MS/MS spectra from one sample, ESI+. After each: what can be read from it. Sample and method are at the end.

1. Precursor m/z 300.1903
Big peaks, above 25% of base peak:
187.1077 [C8H15N2O3+ (loss of C6H11NO)],70.0654 [C4H8N+],86.0964 [C5H12N+]
Mid-size peaks, 5-25%:
183.1488 [C10H19N2O+ (loss of C4H7NO3)],211.1441 [C11H19N2O2+ (loss of C3H7NO2)],300.1903 [precursor]
Small peaks, below 5%:
84.0810 [C5H10N+],72.0809 [C4H10N+],99.9837
-> Ion C14H26N3O4+, likely [M+H]+ of C14H25N3O4; structure open. (p = 1.00). RT 0.7 min.
Possible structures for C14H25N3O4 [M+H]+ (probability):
  16% Ile-Pro-Ala, CCC(C)C(N)C(=O)N1CCCC1C(=O)NC(C)C(=O)O
  11% Leu-Pro-Ala, CC(C)CC(N)C(=O)N1CCCC1C(=O)NC(C)C(=O)O
  73% something else

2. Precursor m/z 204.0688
Big peaks, above 25% of base peak:
186.0583 [C8H12NO2S+ (loss of H2O)],204.0690 [precursor],82.0652 [C5H8N+ (loss of C3H6O3S)],140.0527 [C7H10NS+ (loss of CH2O2 + H2O)],129.1387
Mid-size peaks, 5-25%:
112.1122 [C7H14N+ (loss of CO3S)],86.0965 [C5H12N+ (loss of C3H2O3S)],163.9406,181.9503,132.0115 [C4H6NO2S+ (loss of C4H8O)]
-> Ion C8H14NO3S+, likely [M+H]+ of C8H13NO3S; structure open. (p = 0.84). RT 0.7 min.

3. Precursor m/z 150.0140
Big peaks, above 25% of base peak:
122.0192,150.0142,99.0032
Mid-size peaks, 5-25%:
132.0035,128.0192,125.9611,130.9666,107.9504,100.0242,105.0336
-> Losses from the precursor: H2O to 132.0035, CO to 122.0192. RT 0.7 min.

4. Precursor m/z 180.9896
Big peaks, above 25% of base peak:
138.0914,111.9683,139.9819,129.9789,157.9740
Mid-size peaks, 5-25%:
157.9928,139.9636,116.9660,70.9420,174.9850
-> Reads as inorganic or metal-containing ion. (p = 0.80). RT 0.8 min.

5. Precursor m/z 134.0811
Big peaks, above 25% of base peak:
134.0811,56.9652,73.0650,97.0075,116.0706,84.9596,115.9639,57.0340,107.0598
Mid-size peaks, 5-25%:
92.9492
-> Ion formula probably C5H12NO3+. RT 0.8 min.

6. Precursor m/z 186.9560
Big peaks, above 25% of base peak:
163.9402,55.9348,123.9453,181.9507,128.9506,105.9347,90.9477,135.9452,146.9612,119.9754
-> Reads as inorganic or metal-containing ion. (p = 0.80). RT 0.7 min.

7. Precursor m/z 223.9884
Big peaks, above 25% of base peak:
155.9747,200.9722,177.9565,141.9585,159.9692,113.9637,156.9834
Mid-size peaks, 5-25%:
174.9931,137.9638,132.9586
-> Reads as inorganic or metal-containing ion. (p = 0.80). RT 0.7 min.

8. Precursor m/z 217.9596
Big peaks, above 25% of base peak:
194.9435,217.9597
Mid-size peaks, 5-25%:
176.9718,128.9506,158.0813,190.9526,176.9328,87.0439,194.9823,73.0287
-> Reads as inorganic or metal-containing ion. (p = 0.80). RT 0.7 min.

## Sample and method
Organism or sample type: Mus musculus
MS platform: Q Exactive
Preparation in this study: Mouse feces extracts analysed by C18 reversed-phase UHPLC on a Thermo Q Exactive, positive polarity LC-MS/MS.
Medium: high-fat diet
Material: feces
Project: SEED - Fpr1
Keywords: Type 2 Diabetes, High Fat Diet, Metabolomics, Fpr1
